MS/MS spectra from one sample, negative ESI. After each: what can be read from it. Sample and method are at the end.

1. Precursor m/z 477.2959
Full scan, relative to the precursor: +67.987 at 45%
(127.051, 23%) C5H7N2O2-, (128.035, 3%), (145.062, 23%) C5H9N2O3-, (279.233, 3%), (280.236, 10%), (347.306, 18%) C22H39N2O-, (365.318, 6%) C22H41N2O2-, (391.295, 10%) C21H40N2NaO3- loss of C3H2O3, (409.307, 100%) C23H41N2O4- loss of CHNaO2
Assignment: A weak lead: FA 18:1 amide of glutamine, C23H42N2O4, [M-H+HCOONa]-. This ion alone may not settle the call. Confidence 0.55. It comes off at 225 s. CE 30.

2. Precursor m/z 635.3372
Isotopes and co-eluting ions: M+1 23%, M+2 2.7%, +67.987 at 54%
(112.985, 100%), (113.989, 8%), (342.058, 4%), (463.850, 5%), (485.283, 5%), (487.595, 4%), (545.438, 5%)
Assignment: Tentative formulas, best first: C25H55N4O10S2-, score 0.19. It comes off at 225 s. CE 30.

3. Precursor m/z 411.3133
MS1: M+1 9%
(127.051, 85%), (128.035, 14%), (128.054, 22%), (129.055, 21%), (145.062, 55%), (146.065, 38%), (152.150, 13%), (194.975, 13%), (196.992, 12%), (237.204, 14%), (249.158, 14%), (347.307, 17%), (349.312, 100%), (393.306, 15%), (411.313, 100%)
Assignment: Unknown. It comes off at 225 s. CE 30.

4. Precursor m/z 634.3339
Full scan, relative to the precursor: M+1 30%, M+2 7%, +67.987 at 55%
(112.985, 100%) C2H2NaO4-, (281.249, 6%) C18H33O2-
Assignment: Tentative composition C28H54NNaO11P-. This ion alone may not settle the call. Confidence 0.72. It comes off at 225 s. CE 30.

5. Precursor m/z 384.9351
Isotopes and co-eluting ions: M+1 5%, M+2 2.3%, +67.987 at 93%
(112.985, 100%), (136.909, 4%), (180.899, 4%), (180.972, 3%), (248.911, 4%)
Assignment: Probably not a sample metabolite as such: salt cluster ion, C6O6F9Na2-. Confidence 0.94. It comes off at 229 s. CE 30.

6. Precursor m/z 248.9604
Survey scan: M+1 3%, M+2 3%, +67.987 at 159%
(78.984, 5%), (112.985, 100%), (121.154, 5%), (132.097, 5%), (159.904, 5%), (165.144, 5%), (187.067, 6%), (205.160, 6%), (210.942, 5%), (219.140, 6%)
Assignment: Reads as inorganic or metal-containing ion. This scan alone may not settle the call. Confidence 0.78. It comes off at 226 s. CE 30.

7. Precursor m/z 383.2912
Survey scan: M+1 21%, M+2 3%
(100.064, 3%), (101.072, 4%) C4H9N2O-, (109.041, 5%) C5H5N2O-, (122.875, 4%), (127.051, 91%) C5H7N2O2-, (128.035, 10%) C5H6NO3-, (145.062, 89%) C5H9N2O3-, (254.249, 26%) C16H32NO-, (277.716, 4%), (321.291, 100%) C20H37N2O- loss of CH2O3, (321.311, 5%), (339.302, 9%) C20H39N2O2- loss of CO2, (365.282, 12%) C21H37N2O3- loss of H2O, (368.912, 4%), (383.291, 60%) C21H39N2O4- precursor
Assignment: Likely Gln-C16:0, CCCCCCCCCCCCCCCC(=O)NC(CCC(N)=O)C(=O)O or a close isomer (C21H40N2O4, [M-H]-). Class: Carboxylic acids and derivatives. Confidence 0.86. It comes off at 227 s. CE 30.
Possible structures for C21H40N2O4 [M-H]- (probability): Gln-C16:0, CCCCCCCCCCCCCCCC(=O)NC(CCC(N)=O)C(=O)O 86% | other 14%

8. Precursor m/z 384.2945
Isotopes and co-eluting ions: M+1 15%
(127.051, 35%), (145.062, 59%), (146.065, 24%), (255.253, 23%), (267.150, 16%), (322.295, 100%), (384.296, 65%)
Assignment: Ion formula C21H39N2O4-; adduct and structure open. The selected precursor is its M+1 isotope peak. It comes off at 228 s. CE 30.

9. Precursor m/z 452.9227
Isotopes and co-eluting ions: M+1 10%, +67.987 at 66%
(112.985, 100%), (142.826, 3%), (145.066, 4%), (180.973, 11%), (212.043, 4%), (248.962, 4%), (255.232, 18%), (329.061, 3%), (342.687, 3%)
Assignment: Reads as inorganic or metal-containing ion. Confidence 0.80. It comes off at 226 s. CE 30.

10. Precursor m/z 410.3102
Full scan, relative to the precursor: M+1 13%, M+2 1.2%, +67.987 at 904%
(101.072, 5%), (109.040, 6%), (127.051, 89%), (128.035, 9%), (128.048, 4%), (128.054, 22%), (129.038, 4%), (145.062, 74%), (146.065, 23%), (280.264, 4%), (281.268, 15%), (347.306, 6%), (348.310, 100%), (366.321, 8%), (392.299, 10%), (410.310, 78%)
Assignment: Ion formula C23H41N2O4-; adduct and structure open. Class: Carboxylic acids and derivatives. The selected precursor is its M+1 isotope peak. Confidence 0.95. It comes off at 225 s. CE 30.

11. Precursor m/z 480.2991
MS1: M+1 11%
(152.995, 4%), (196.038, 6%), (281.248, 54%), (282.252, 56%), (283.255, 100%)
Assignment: A weak lead: LPE 18:1, C23H46NO7P, [M-H]-. The selected precursor is its M+2 isotope peak. Confidence 0.51. It comes off at 225 s. CE 30.

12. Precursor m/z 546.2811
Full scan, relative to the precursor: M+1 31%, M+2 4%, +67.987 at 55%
(196.038, 6%), (281.248, 100%) C18H33O2-, (410.310, 5%), (478.293, 15%) C23H45NO7P- loss of CHNaO2
Assignment: Likely the lipid LPE 18:1 (C23H46NO7P, [M-H+HCOONa]-). This ion alone may not settle the call. Confidence 0.81. It comes off at 226 s. CE 30.

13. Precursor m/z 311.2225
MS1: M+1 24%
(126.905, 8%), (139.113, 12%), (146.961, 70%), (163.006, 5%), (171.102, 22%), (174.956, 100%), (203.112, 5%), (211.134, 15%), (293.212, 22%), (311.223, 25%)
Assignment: Tentative composition C18H31O4-. Some main peaks are unassigned, so the spectrum may be mixed. It comes off at 227 s. CE 30.

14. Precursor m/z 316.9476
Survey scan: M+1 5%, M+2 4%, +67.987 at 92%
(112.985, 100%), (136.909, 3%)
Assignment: Reads as inorganic or metal-containing ion. Confidence 0.80. It comes off at 228 s. CE 30.

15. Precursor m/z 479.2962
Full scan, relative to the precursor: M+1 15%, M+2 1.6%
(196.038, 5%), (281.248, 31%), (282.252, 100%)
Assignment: Ion formula C23H45NO7P-; adduct and structure open. The selected precursor is its M+1 isotope peak. It comes off at 225 s. CE 30.

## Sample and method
Source: Helicoverpa armigera
Mass spectrometer: Thermo Fusion Tribrid Orbitrap
Preparation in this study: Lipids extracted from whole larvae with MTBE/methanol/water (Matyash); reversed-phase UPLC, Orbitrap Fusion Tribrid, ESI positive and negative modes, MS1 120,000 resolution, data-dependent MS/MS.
Treatment: artificial diet (control)
Medium: artificial diet
Time: early response (0.5-6 h)
Method: negative mode
Material: whole larvae
Project: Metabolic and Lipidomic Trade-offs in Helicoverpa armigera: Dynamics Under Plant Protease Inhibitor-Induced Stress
